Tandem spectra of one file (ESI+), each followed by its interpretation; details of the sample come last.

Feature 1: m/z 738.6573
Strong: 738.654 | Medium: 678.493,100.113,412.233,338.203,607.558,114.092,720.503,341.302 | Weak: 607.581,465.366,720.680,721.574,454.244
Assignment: By mass alone: 114.092 C6H12NO+, 100.113 C6H14N+. Observed at 533 s.

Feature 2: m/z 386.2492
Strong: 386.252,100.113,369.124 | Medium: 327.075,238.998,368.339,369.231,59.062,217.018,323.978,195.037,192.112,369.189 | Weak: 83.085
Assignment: By mass alone: 100.113 C6H14N+, 83.085 C6H11+. Observed at 856 s.

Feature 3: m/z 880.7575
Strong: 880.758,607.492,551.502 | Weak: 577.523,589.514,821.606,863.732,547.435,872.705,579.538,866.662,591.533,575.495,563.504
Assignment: Ion formula probably C53H102NO8+. Observed at 575 s.
Peak assignments: m/z 551.502 C35H67O4+; m/z 577.523 C37H69O4+; m/z 607.492 C37H67O6+; m/z 863.732 C53H99O8+ (NH3 lost); m/z 880.758 precursor

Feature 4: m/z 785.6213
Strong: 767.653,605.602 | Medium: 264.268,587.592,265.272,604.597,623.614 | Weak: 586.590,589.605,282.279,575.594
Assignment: Ion formula probably C47H86NaO7+. Another ion of the same compound would help confirm this. Some main peaks are unassigned, so the spectrum may be mixed. Observed at 482 s.

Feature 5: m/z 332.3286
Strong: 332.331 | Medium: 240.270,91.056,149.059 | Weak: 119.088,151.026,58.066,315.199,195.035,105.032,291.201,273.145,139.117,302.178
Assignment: By mass alone: 58.066 C3H8N+. Observed at 667 s.

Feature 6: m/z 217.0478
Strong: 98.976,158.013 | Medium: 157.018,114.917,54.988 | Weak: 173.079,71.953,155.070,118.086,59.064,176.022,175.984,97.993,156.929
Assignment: Reads as calcium adduct ion (CaC4H14N2O4Na+). (p = 0.58). Observed at 1132 s.

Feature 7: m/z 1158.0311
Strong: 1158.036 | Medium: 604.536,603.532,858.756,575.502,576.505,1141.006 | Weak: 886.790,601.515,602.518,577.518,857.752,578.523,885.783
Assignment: Ion formula probably C73H138NO8+. What was isolated is the M+1 isotope of that ion. Observed at 677 s.

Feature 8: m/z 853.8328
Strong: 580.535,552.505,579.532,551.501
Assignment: Ion formula probably C53H109N2O5+. Another ion of the same compound would help confirm this. Some main peaks are unassigned, so the spectrum may be mixed. Observed at 652 s.

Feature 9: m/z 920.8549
Strong: 920.856 | Medium: 647.594,621.577,577.515,619.564,605.548,649.606 | Weak: 549.487,575.577,838.693,661.614,591.530,675.615,633.589
Assignment: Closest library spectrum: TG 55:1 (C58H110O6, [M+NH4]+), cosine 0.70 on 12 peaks; too weak to name it. Observed at 674 s.

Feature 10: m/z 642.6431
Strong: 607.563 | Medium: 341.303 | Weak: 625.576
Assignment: Likely inorganic or metal-containing ion. (p = 0.80). Observed at 561 s.

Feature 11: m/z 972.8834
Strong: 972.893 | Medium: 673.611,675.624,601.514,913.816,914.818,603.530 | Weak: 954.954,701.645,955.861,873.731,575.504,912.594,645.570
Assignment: Ion formula probably C62H118NO6+. Class: Glycerolipids. (p = 0.54). Observed at 677 s.
Peak assignments: m/z 575.504 C37H67O4+; m/z 673.611 C44H81O4+; m/z 675.624 C44H83O4+; m/z 701.645 C46H85O4+; m/z 913.816 C59H109O6+ (C3H9N lost); m/z 914.818 C58H108NO6+ (C4H10 lost); m/z 972.893 precursor

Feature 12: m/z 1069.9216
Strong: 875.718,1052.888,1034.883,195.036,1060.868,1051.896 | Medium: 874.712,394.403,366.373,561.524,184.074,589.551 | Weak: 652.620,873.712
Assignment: Ion formula probably C63H125N2O10+. Another ion of the same compound would help confirm this. Observed at 585 s.

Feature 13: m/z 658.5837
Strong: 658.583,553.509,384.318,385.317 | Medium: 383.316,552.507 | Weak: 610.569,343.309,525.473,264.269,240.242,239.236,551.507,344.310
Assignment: Ion formula probably C39H78NO6+. What was isolated is the M+2 isotope of that ion. (p = 0.56). Observed at 536 s.

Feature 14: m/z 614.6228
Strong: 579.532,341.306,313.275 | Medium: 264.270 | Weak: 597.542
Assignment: Ion formula probably C42H80NO+. Another ion of the same compound would help confirm this. Some main peaks are unassigned, so the spectrum may be mixed. Observed at 504 s.

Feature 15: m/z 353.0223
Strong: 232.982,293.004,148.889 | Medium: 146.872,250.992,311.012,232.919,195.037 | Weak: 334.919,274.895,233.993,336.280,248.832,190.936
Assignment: Neutral losses: C2H2O to 311.012, C2H4O2 to 293.004. Observed at 1102 s.

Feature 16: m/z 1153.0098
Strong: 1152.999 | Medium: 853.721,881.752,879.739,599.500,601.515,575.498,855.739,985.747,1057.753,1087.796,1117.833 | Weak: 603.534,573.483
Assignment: Ion formula C73H134NO8+; adduct and structure open. Observed at 664 s.

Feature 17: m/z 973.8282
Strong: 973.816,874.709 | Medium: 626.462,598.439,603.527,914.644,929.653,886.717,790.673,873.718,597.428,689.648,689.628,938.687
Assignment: Ion formula probably C56H114N2O8P+. (p = 0.61). Observed at 582 s.
Peak assignments: m/z 597.428 C29H62N2O8P+; m/z 689.648 C45H85O4+; m/z 790.673 C45H93NO7P+

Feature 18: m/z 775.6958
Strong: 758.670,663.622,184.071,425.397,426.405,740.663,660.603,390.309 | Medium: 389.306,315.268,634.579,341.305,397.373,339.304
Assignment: Neutral losses: NH3 to 758.670, H2O + NH3 to 740.663. Observed at 578 s.

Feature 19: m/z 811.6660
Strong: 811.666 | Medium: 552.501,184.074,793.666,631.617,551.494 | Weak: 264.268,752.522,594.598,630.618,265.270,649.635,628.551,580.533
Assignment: Ion formula probably C47H92N2O6P+. (p = 0.61). Observed at 592 s.
Peak assignments: m/z 184.074 C5H15NO4P+; m/z 264.268 C18H34N+; m/z 594.598 C42H76N+; m/z 630.618 C42H80NO2+; m/z 811.666 precursor

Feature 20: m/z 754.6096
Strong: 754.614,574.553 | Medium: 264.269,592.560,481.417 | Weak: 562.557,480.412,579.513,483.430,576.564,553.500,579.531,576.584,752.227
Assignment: C44H84NO8+; most likely C44H83NO8 as [M+H]+. No structure assigned. This scan alone may not settle the call. (p = 0.75). Observed at 586 s.
Peak assignments: m/z 264.269 C18H34N+; m/z 562.557 C37H72NO2+; m/z 574.553 C38H72NO2+; m/z 579.531 C37H71O4+; m/z 592.560 C42H72O+•; m/z 754.614 precursor

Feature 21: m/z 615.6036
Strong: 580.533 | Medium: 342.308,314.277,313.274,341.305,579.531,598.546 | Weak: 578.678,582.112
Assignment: Ion formula C42H79O2+; adduct and structure open. Another ion of the same compound would help confirm this. Some main peaks are unassigned, so the spectrum may be mixed. Observed at 507 s.

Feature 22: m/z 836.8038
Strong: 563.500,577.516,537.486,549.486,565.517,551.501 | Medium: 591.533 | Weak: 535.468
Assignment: Ion formula probably C53H106NO5+. Some main peaks are unassigned, so the spectrum may be mixed. Observed at 629 s.

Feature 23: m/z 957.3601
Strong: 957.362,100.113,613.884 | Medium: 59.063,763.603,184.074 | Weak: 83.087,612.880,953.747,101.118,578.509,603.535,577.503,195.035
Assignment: By mass alone: 100.113 C6H14N+, 83.087 C6H11+. Observed at 633 s.

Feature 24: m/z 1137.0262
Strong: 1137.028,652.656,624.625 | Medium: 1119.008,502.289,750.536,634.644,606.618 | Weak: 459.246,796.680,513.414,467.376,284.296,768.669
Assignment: A weak lead: HexCer 64:2;O3, C70H135NO9, [M+H]+. What was isolated is the M+2 isotope of that ion. (p = 0.62). Observed at 652 s.

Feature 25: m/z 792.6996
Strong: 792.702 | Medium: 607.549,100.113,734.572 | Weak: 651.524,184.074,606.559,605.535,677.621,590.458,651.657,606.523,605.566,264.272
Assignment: By mass alone: 100.113 C6H14N+. Observed at 559 s.

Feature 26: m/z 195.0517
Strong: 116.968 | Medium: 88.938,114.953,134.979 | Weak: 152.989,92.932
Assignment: Likely inorganic or metal-containing ion. (p = 0.80). Observed at 920 s.

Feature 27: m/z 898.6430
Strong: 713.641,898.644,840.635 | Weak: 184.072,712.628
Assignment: Ion formula probably C50H91NO10P+. What was isolated is the M+2 isotope of that ion. (p = 0.69). Observed at 461 s.

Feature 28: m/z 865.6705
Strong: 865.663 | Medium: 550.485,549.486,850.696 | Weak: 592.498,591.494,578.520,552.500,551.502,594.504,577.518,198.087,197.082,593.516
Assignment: Ion formula probably C53H94KO6+. Observed at 602 s.
Peak assignments: m/z 197.082 C10H13O4+; m/z 549.486 C35H65O4+; m/z 550.485 C37H67K+•; m/z 551.502 C35H67O4+; m/z 577.518 C37H69O4+; m/z 578.520 C39H71K+•; m/z 592.498 C39H69KO+•; m/z 593.516 C37H69O5+; m/z 865.663 precursor

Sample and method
Sample origin: Mus musculus
Run details: treatment: control diet; genotype: db/+ heterozygote; method: QTOF positive mode; strain: BL6 (C57BL/6J); time: 36 weeks of age; material: sciatic nerve
Dataset: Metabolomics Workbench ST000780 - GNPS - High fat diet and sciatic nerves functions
